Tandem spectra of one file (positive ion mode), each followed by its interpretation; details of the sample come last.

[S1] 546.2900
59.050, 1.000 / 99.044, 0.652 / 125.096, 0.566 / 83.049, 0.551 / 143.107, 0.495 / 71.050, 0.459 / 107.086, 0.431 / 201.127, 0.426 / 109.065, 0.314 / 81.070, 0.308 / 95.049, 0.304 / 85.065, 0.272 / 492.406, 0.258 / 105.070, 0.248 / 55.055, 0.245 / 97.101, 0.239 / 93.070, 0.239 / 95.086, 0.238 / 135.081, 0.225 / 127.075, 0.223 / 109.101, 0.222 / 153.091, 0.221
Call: Tentative composition C26H44NO11+. The call may need more than this one scan. (p = 0.56). It comes off at 3.2 min.
Peak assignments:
- 55.055: C4H7+
- 59.050: C3H7O+
- 71.050: C4H7O+
- 81.070: C6H9+
- 83.049: C5H7O+
- 85.065: C5H9O+
- 93.070: C7H9+
- 95.049: C6H7O+
- 95.086: C7H11+
- 97.101: C7H13+
- 99.044: C5H7O2+
- 105.070: C8H9+
- 107.086: C8H11+
- 109.065: C7H9O+
- 109.101: C8H13+
- 125.096: C8H13O+
- 127.075: C7H11O2+
- 135.081: C9H11O+
- 143.107: C8H15O2+
- 153.091: C9H13O2+
- 201.127: C14H17O+

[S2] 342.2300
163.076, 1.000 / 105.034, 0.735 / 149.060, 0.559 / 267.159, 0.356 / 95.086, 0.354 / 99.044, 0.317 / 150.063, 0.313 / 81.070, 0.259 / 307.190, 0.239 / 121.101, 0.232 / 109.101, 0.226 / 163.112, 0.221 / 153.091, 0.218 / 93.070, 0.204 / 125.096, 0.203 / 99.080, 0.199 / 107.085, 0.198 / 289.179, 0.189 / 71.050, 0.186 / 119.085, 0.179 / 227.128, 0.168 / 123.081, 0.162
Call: Fragments with one fitting formula: 163.112 C11H15O+, 125.096 C8H13O+, 123.081 C8H11O+, 121.101 C9H13+, 119.085 C9H11+, 109.101 C8H13+, 107.085 C8H11+, 99.080 C6H11O+, 99.044 C5H7O2+, 95.086 C7H11+, 93.070 C7H9+, 81.070 C6H9+, 71.050 C4H7O+. No confident formula. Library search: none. It comes off at 3.2 min.

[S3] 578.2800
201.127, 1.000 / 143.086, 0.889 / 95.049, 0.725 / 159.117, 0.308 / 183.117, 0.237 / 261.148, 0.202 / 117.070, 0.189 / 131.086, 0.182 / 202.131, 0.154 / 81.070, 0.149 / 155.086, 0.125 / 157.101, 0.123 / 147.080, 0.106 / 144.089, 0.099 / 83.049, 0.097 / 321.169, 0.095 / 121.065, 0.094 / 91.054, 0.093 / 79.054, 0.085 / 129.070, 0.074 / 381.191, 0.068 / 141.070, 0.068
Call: Ion C26H44NO13+, likely [M+NH4]+ of C26H40O13; structure open. (p = 0.88). It comes off at 3.2 min.
Peak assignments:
- 79.054: C6H7+
- 81.070: C6H9+
- 83.049: C5H7O+
- 91.054: C7H7+
- 95.049: C6H7O+
- 117.070: C9H9+
- 121.065: C8H9O+
- 129.070: C10H9+
- 131.086: C10H11+
- 141.070: C11H9+
- 143.086: C11H11+
- 147.080: C10H11O+
- 155.086: C12H11+
- 157.101: C12H13+
- 159.117: C12H15+
- 183.117: C14H15+
- 201.127: C14H17O+
- 261.148: C16H21O3+
- 321.169: C18H25O5+
- 381.191: C20H29O7+

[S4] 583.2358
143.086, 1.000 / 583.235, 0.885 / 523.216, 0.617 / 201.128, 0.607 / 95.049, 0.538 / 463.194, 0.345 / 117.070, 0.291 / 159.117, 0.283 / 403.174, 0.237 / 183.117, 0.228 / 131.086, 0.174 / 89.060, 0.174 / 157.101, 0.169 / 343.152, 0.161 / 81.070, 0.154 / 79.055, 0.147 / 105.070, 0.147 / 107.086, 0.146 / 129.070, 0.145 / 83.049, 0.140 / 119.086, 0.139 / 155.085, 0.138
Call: Tentative composition C26H40NaO13+. (p = 0.74). It comes off at 3.2 min.
Peak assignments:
- 79.055: C6H7+
- 81.070: C6H9+
- 83.049: C5H7O+
- 89.060: C4H9O2+
- 95.049: C6H7O+
- 105.070: C8H9+
- 107.086: C8H11+
- 117.070: C9H9+
- 119.086: C9H11+
- 129.070: C10H9+
- 131.086: C10H11+
- 143.086: C11H11+
- 155.085: C12H11+
- 157.101: C12H13+
- 159.117: C12H15+
- 183.117: C14H15+
- 201.128: C14H17O+
- 343.152: C18H24NaO5+
- 403.174: C20H28NaO7+
- 463.194: C22H32NaO9+
- 523.216: C24H36NaO11+ (C2H4O2 lost)
- 583.235: C26H40NaO13+ precursor

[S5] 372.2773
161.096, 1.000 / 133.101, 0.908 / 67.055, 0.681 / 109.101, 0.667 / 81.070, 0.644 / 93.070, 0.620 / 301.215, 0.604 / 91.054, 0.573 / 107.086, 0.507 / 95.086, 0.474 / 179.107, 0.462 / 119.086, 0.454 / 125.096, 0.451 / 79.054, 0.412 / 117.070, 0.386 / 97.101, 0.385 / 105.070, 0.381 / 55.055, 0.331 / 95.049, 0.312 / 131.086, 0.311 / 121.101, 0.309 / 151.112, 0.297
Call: Fragments with one fitting formula: 151.112 C10H15O+, 133.101 C10H13+, 131.086 C10H11+, 125.096 C8H13O+, 121.101 C9H13+, 119.086 C9H11+, 117.070 C9H9+, 109.101 C8H13+, 107.086 C8H11+, 105.070 C8H9+, 97.101 C7H13+, 95.086 C7H11+, 95.049 C6H7O+, 93.070 C7H9+, 91.054 C7H7+, 81.070 C6H9+, 79.054 C6H7+, 67.055 C5H7+, 55.055 C4H7+. No confident formula. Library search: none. It comes off at 3.2 min.

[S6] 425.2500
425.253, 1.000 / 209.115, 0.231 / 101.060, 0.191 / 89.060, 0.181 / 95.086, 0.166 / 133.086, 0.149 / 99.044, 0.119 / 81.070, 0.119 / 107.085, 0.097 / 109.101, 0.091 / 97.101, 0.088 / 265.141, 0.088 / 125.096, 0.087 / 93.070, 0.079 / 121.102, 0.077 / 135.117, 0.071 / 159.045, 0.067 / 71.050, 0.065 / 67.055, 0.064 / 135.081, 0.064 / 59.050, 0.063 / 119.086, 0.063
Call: Tentative composition C21H38NaO7+. This scan alone may not settle the call. (p = 0.73). It comes off at 3.2 min.
Peak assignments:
- 59.050: C3H7O+
- 67.055: C5H7+
- 71.050: C4H7O+
- 81.070: C6H9+
- 89.060: C4H9O2+
- 93.070: C7H9+
- 95.086: C7H11+
- 97.101: C7H13+
- 99.044: C5H7O2+
- 101.060: C5H9O2+
- 107.085: C8H11+
- 109.101: C8H13+
- 119.086: C9H11+
- 121.102: C9H13+
- 125.096: C8H13O+
- 133.086: C6H13O3+
- 135.081: C9H11O+
- 135.117: C10H15+
- 159.045: C10H7O2+
- 209.115: C10H18NaO3+
- 265.141: C13H22NaO4+
- 425.253: C21H38NaO7+ precursor

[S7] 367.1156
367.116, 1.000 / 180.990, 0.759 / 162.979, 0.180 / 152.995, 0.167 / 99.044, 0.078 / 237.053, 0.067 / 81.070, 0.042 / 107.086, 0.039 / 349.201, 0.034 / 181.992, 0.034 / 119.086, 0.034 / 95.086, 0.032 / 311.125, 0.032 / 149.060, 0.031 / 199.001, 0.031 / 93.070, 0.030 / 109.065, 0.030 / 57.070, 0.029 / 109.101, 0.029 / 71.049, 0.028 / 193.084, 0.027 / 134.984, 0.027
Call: Tentative composition C19H20NaO6+. This scan alone may not settle the call. (p = 0.67). It comes off at 3.2 min.
Peak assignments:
- 81.070: C6H9+
- 95.086: C7H11+
- 99.044: C5H7O2+
- 107.086: C8H11+
- 119.086: C9H11+
- 149.060: C9H9O2+
- 237.053: C13H10NaO3+
- 311.125: C17H20NaO4+ (C2O2 lost)
- 367.116: C19H20NaO6+ precursor

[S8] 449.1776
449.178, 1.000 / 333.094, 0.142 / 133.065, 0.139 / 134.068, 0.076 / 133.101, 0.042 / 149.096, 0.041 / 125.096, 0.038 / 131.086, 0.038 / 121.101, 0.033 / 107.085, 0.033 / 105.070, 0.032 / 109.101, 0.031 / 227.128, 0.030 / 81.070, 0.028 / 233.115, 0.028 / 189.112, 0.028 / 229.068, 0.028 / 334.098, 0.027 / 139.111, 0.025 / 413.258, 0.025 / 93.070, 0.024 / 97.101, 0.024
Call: Ion C21H30NaO9+, likely [M+Na]+ of C21H30O9; structure open. This ion alone may not settle the call. (p = 0.72). It comes off at 3.2 min.
Peak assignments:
- 81.070: C6H9+
- 93.070: C7H9+
- 97.101: C7H13+
- 105.070: C8H9+
- 107.085: C8H11+
- 109.101: C8H13+
- 121.101: C9H13+
- 125.096: C8H13O+
- 131.086: C10H11+
- 133.065: C9H9O+
- 133.101: C10H13+
- 139.111: C9H15O+
- 149.096: C10H13O+
- 189.112: C9H17O4+
- 227.128: C12H19O4+
- 229.068: C8H14NaO6+
- 233.115: C12H18NaO3+
- 333.094: C15H18NaO7+
- 449.178: C21H30NaO9+ precursor

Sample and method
Organism: Homo sapiens
Instrument: Q Exactive
Time: day 3
Material: oral cavity swab
Method: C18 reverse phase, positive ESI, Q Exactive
Extract: ethanol-water (9:1)
Tags: SEED, untargeted metabolomics, fecal
